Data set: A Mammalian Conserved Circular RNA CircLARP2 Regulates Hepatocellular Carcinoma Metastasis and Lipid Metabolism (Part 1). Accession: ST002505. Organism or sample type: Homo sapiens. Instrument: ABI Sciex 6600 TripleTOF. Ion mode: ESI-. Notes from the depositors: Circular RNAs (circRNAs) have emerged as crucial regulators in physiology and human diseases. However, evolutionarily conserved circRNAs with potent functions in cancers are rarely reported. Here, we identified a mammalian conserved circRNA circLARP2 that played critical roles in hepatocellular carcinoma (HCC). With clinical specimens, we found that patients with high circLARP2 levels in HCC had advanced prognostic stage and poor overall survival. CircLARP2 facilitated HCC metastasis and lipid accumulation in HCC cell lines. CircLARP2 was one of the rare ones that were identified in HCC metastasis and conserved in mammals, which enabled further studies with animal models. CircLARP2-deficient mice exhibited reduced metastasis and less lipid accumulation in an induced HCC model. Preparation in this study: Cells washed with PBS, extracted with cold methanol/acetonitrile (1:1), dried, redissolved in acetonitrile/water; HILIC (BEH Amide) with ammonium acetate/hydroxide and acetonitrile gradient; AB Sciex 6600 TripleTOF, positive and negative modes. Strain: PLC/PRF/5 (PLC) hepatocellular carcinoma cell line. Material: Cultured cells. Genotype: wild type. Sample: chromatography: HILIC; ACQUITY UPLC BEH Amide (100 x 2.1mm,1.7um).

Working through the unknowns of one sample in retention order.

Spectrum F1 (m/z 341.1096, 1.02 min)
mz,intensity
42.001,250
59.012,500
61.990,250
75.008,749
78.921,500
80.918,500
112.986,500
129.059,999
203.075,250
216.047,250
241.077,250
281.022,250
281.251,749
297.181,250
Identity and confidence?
Tentative composition C12H21O11-. Some main peaks are unassigned, so the spectrum may be mixed.

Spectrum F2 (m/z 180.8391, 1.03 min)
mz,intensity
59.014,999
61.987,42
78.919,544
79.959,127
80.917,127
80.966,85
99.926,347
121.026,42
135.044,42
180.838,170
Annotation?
Reads as inorganic or metal-containing ion. Confidence 0.80.

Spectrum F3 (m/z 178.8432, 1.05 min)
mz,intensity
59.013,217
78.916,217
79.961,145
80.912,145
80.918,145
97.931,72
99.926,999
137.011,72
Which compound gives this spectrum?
Reads as inorganic or metal-containing ion. Confidence 0.80.

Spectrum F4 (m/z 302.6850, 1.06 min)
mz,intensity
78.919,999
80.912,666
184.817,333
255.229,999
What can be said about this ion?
Reads as inorganic or metal-containing ion. Confidence 0.65. The spectrum may be mixed.

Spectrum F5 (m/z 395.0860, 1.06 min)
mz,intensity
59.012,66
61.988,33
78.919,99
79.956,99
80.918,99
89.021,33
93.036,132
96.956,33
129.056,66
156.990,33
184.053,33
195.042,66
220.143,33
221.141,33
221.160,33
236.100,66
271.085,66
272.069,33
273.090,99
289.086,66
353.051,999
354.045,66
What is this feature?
Candidate ion formulas, none certain: C14H20ClN2O9- 0.15. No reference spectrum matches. The spectrum may be mixed.

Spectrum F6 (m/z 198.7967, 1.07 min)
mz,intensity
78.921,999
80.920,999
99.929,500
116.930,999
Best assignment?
Reads as inorganic or metal-containing ion. Confidence 0.80. The spectrum may be mixed.

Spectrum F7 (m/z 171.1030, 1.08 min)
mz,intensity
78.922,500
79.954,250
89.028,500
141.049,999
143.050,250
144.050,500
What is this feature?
Tentative composition C9H15O3-. Some main peaks are unassigned, so the spectrum may be mixed. The spectrum may be mixed.

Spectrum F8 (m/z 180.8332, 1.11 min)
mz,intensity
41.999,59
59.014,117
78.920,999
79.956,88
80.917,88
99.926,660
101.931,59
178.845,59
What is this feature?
Reads as inorganic or metal-containing ion. Confidence 0.80.

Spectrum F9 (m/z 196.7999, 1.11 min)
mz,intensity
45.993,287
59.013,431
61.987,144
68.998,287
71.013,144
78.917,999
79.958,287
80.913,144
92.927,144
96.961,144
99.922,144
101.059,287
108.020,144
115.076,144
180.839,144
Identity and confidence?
No confident formula. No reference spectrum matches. The spectrum may be mixed.

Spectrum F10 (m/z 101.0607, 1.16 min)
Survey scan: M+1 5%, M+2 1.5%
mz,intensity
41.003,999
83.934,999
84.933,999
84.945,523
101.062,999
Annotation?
Ion formula C5H9O2-; adduct and structure open.

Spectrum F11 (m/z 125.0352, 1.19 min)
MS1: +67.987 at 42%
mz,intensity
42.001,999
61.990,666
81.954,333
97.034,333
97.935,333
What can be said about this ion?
Tentative composition C5H5N2O2-. Some main peaks are unassigned, so the spectrum may be mixed.

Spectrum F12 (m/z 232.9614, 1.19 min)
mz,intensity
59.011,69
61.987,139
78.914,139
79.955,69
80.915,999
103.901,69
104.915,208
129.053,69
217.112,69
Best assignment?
Reads as inorganic or metal-containing ion. Confidence 0.80. The spectrum may be mixed.

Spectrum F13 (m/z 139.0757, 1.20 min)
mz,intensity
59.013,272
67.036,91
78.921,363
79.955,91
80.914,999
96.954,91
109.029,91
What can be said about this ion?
Likely formula C8H12O2 ([M-H]-, ion C8H11O2-). Some main peaks are unassigned, so the spectrum may be mixed. The spectrum may be mixed.

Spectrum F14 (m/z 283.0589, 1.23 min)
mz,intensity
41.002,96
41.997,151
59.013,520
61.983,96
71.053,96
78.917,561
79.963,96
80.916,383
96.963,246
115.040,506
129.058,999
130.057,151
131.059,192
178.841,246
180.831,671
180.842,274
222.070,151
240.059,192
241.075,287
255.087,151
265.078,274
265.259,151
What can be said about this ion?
Small ions: 115.040 C5H7O3-, 59.013 C2H3O2-, 41.002 C2HO-. No confident formula. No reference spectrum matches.

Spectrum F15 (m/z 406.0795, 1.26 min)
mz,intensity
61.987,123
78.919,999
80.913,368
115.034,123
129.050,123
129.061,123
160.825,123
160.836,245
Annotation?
Reads as inorganic or metal-containing ion. Confidence 0.65. The spectrum may be mixed.

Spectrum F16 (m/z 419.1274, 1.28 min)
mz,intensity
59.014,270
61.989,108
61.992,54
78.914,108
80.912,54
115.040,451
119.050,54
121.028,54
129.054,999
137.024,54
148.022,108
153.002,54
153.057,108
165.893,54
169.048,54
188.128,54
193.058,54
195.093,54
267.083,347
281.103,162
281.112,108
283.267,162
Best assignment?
Small ions: 115.040 C5H7O3-, 59.014 C2H3O2-. Candidate ion formulas, none certain: C20H23N2O6S- 0.38. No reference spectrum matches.

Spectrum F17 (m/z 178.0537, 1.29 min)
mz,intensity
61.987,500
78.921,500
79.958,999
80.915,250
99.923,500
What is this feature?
Tentative composition C6H12NO3S-. Some main peaks are unassigned, so the spectrum may be mixed.

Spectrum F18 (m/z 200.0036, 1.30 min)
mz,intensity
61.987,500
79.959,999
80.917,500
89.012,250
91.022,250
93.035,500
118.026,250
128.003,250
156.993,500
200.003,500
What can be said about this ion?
Tentative composition C7H6NO4S-.

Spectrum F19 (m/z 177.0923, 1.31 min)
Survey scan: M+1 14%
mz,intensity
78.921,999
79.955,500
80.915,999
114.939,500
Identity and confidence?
Tentative composition C11H13O2-. Some main peaks are unassigned, so the spectrum may be mixed.

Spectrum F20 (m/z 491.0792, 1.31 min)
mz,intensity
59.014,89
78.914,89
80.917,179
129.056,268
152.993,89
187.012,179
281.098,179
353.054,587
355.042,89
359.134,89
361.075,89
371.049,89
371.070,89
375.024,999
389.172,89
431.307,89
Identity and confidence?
Small ions: 59.014 C2H3O2-. Candidate ion formulas, none certain: C18H23N2O10S2- 0.13. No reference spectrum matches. The spectrum may be mixed.

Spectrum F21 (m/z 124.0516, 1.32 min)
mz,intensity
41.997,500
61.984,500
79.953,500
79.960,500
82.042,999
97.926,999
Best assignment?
Tentative composition C5H6N3O-. Some main peaks are unassigned, so the spectrum may be mixed.

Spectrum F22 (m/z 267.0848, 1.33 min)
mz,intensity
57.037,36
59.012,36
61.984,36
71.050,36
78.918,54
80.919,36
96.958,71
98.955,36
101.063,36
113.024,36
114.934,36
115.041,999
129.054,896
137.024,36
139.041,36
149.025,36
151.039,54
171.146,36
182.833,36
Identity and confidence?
No confident formula. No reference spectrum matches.
